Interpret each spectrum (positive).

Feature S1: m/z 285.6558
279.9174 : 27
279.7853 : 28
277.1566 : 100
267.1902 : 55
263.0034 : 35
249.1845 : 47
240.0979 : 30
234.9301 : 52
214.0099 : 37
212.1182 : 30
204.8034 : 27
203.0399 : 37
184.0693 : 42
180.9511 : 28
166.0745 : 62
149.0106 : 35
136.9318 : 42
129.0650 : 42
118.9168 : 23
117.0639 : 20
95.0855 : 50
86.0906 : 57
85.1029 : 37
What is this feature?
Unassigned. RT = 261 s

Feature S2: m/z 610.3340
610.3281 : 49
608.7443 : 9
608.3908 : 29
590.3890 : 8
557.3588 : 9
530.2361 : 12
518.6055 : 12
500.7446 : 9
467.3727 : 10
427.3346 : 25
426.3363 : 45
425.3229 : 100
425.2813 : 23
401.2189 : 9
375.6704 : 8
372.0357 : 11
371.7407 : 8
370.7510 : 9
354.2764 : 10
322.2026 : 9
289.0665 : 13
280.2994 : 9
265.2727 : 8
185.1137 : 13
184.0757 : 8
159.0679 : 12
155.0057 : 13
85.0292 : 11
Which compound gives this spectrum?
Tentative formulas, best first: C33H49NNaO8+ (score 0.12, explains 66%). RT = 351 s

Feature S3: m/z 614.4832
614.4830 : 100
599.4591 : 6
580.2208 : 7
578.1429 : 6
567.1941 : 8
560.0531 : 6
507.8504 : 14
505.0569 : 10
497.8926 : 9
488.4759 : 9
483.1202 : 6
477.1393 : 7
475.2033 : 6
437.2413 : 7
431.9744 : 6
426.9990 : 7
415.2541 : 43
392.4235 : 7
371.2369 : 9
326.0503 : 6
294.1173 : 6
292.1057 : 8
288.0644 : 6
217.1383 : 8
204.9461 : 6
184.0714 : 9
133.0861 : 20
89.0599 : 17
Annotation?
Tentative composition C31H68NO10+. RT = 368 s

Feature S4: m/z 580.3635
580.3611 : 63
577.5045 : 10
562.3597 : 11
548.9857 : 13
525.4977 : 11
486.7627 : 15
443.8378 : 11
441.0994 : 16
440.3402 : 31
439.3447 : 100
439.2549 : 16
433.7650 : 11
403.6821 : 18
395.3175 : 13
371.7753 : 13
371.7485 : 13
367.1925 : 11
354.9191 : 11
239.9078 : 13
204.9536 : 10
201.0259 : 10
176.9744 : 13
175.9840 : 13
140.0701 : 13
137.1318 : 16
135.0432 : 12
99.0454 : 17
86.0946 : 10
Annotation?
Losses from the precursor: C2H8NO4P to 439.3447. By mass alone: 140.0701 C7H10NO2+, 137.1318 C10H17+. RT = 359 s

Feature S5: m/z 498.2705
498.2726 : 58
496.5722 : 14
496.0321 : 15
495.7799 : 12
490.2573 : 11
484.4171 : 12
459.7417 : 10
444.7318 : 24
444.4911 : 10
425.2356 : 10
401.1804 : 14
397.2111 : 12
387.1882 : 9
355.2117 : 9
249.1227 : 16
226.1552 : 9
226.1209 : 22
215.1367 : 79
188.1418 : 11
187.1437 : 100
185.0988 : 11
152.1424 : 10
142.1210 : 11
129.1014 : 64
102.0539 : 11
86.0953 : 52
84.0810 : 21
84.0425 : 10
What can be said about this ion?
By mass alone: 152.1424 C10H18N+, 102.0539 C4H8NO2+, 84.0810 C5H10N+. Possible markers: 84.0810 (lysine or pipecolate immonium). RT = 112 s

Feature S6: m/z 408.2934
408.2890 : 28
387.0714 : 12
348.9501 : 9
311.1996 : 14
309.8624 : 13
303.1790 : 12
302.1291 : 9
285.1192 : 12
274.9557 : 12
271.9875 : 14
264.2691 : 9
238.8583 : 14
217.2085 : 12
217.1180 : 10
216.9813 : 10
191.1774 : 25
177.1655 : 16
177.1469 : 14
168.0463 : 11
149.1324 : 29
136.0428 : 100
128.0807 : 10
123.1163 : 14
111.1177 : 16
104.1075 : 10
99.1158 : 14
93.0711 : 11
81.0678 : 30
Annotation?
By mass alone: 149.1324 C11H17+, 128.0807 C5H10N3O+, 123.1163 C9H15+, 99.1158 C7H15+. RT = 303 s

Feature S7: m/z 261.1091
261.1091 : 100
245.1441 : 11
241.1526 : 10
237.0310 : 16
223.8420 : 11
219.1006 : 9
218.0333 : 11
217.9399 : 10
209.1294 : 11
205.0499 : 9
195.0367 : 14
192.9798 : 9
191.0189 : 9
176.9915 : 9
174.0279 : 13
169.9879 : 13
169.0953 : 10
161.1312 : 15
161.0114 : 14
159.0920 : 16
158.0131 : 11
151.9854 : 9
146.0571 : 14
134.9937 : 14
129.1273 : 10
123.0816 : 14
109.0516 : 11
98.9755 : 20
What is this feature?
By mass alone: 161.1312 C12H17+. RT = 134 s

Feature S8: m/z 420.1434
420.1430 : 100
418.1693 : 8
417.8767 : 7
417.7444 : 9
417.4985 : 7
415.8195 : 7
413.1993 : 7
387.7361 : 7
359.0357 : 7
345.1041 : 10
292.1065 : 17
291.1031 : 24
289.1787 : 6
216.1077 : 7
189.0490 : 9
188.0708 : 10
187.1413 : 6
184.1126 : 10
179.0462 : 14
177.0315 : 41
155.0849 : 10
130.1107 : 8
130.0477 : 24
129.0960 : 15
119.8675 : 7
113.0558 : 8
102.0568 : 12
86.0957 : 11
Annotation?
By mass alone: 155.0849 C12H11+, 86.0957 C5H12N+. Possible markers: 86.0957 (leucine or isoleucine immonium). RT = 109 s

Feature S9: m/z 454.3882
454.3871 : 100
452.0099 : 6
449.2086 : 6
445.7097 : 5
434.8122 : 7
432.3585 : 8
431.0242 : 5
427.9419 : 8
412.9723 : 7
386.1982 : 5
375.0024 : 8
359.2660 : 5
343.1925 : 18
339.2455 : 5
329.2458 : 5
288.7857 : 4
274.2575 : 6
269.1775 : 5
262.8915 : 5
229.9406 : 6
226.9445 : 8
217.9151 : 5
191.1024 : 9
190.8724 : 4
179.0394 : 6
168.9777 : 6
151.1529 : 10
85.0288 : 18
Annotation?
Tentative composition C27H52NO4+. RT = 371 s

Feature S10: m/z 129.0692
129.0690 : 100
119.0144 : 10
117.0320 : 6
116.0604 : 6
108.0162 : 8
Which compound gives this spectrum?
Tentative composition C10H9+. A better scan would help confirm this. RT = 158 s

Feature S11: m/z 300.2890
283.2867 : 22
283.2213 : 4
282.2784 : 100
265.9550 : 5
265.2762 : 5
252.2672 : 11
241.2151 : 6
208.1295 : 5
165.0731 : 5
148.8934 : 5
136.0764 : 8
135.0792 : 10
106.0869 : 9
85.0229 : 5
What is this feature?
Ion C18H38NO2+, likely [M+H]+ of C18H37NO2; structure open. (p = 0.78). RT = 228 s.
Annotated peaks: 241.2151: C15H29O2+ loss of C3H9N; 252.2672: C17H34N+ loss of CH4O2; 282.2784: C18H36NO+ loss of H2O
Structure candidates for C18H37NO2 [M+H]+, most likely first: 3-dehydro-sphinganine, CCCCCCCCCCCCCCCC(=O)C(N)CO: 0.11; something else: 0.89

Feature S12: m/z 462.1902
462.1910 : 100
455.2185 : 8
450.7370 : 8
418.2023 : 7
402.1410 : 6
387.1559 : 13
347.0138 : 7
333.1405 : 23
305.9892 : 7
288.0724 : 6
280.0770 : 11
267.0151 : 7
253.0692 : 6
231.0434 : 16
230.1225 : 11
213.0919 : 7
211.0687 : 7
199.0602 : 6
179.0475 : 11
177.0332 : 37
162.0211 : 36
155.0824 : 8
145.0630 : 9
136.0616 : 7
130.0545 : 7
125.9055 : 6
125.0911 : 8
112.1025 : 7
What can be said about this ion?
Ion C19H32N3O8S+, likely [M+H]+ of C19H31N3O8S; structure open. A better scan would help confirm this. (p = 0.73). RT = 137 s.
Annotated peaks: 145.0630: C8H7N3+•; 162.0211: C5H8NO3S+; 199.0602: C9H11O5+; 213.0919: C9H15N3OS+•; 253.0692: C12H13O6+; 267.0151: C8H11O8S+; 280.0770: C8H14N3O8+; 288.0724: C8H18NO8S+; 333.1405: C14H23NO8+•; 387.1559: C17H27N2O6S+ loss of C2H5NO2; 462.1910: precursor

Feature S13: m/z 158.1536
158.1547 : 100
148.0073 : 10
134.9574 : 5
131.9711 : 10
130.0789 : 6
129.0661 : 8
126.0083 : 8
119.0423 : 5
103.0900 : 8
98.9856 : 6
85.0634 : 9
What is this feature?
Tentative composition C9H20NO+. RT = 180 s

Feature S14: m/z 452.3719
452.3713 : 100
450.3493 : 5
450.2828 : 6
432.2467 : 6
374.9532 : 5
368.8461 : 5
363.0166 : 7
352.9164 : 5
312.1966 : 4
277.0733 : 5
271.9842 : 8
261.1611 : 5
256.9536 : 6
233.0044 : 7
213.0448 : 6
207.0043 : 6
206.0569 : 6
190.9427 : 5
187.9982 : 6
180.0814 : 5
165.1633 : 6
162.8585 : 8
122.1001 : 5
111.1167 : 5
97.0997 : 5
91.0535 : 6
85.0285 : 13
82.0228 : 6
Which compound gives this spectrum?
Tentative composition C27H50NO4+. A better scan would help confirm this. RT = 324 s

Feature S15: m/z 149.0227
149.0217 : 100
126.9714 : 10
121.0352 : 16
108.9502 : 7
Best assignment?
Tentative composition C8H5O3+. Possibly formed in the source. RT = 308 s

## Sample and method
Species: Mus musculus
Acquired on: maXis
Sample metadata: health: autism spectrum disorder model
Dataset: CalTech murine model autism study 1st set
